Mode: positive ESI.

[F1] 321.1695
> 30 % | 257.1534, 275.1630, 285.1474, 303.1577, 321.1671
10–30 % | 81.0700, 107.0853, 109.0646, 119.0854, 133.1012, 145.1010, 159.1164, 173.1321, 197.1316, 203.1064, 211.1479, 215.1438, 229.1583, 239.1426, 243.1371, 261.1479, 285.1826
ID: Mass differences fit H2O to 303.1577, 2 H2O to 285.1474, CH2O2 to 275.1630, CH2O2 + H2O to 257.1534. By mass alone: 173.1321 C13H17+, 159.1164 C12H15+, 145.1010 C11H13+, 133.1012 C10H13+, 119.0854 C9H11+, 109.0646 C7H9O+, 107.0853 C8H11+, 81.0700 C6H9+. tR 6.6 min.

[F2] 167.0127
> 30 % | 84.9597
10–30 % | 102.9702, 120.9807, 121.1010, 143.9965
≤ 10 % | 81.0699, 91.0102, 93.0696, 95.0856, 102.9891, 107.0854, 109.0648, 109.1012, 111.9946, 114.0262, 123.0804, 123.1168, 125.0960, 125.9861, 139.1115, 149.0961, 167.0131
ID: Likely inorganic or metal-containing ion. A better scan would help confirm this. tR 6.3 min.

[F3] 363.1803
> 30 % | 299.1650, 317.1754 [C19H25O4+ (loss of CH2O2)], 327.1596 [C20H23O4+ (loss of 2 H2O)], 345.1706, 363.1800 [precursor]
10–30 % | 107.0853 [C8H11+], 119.0855 [C9H11+], 121.1013 [C9H13+], 145.1010 [C11H13+], 157.1010 [C12H13+], 169.1007 [C13H13+], 171.1167 [C13H15+], 197.1321 [C15H17+], 225.1274 [C16H17O+], 239.1437 [C17H19O+], 253.1587 [C18H21O+], 257.1534 [C17H21O2+], 271.1696 [C18H23O2+ (loss of C2H4O4)], 281.1545, 285.1492 [C18H21O3+ (loss of C2H6O3)], 327.1970, 345.2079
ID: Likely formula C20H26O6 ([M+H]+, ion C20H27O6+). tR 6.3 min.

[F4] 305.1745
> 30 % | 177.0886, 247.0941, 287.1642 [C18H23O3+ (loss of H2O)], 305.1729 [precursor]
10–30 % | 83.0492 [C5H7O+], 95.0854 [C7H11+], 101.0596 [C5H9O2+], 109.0647 [C7H9O+], 113.0959 [C7H13O+], 145.1012 [C11H13+], 155.1063 [C9H15O2+], 157.1012 [C12H13+], 159.1165 [C12H15+], 171.1166 [C13H15+], 187.1114 [C13H15O+], 203.1049, 241.1588 [C17H21O+ (loss of CH2O2 + H2O)], 245.1532 [C16H21O2+ (loss of C2H4O2)], 259.1684 [C17H23O2+ (loss of CH2O2)], 261.1465, 269.1532 [C18H21O2+ (loss of 2 H2O)], 287.1296
ID: The ion is C18H25O4+. A better scan would help confirm this. tR 6.5 min.
Structure candidates for C18H24O4 [M+H]+, most likely first: C=C1CCC(C2CC(=O)OC2=O)C(=O)CCC2C1CC2(C)C 7%; CC(C=CC1(O)C(C)=C(C2CC2)C(=O)CC1(C)C)=CC(=O)O 3%; something else 90%

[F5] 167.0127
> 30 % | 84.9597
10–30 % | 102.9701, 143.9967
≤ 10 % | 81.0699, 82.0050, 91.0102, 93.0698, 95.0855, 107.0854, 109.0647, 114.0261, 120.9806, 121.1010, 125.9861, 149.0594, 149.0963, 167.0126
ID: Likely inorganic or metal-containing ion. tR 6.5 min.

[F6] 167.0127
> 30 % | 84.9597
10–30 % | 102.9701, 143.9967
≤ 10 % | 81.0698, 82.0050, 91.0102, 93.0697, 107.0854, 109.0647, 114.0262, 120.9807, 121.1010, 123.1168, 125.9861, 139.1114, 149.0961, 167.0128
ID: Likely inorganic or metal-containing ion. tR 6.4 min.

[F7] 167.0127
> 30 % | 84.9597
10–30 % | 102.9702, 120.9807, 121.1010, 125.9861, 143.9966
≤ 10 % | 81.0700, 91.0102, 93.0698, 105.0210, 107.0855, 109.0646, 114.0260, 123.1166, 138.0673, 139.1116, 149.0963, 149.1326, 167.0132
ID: Likely inorganic or metal-containing ion. tR 6.6 min.

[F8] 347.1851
> 30 % | 329.1758, 347.1853 [precursor]
10–30 % | 95.0856 [C7H11+], 157.1010 [C12H13+], 159.1169 [C12H15+], 171.1164 [C13H15+], 201.1272 [C14H17O+], 283.1698 [C19H23O2+ (loss of CH2O2 + H2O)], 287.1643 [C18H23O3+ (loss of C2H4O2)], 301.1809, 311.1648 [C20H23O3+ (loss of 2 H2O)], 329.1382
≤ 10 % | 107.0856 [C8H11+], 109.0646 [C7H9O+], 119.0855 [C9H11+], 145.1012 [C11H13+], 229.1222 [C15H17O2+], 241.1590 [C17H21O+], 255.1358, 269.1543 [C18H21O2+ (loss of C2H6O3)], 283.1342, 301.1444
ID: The ion is C20H27O5+. tR 6.5 min.

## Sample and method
Source given for the study: environmental samples
Mass spectrometer: Q Exactive
Preparation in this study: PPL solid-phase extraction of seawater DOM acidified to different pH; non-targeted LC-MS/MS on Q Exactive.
Material: seawater dissolved organic matter
Treatment: sample pH 4 before extraction
Setting: coastal pier, seawater
Extract: PPL solid-phase extraction at pH 4
Title: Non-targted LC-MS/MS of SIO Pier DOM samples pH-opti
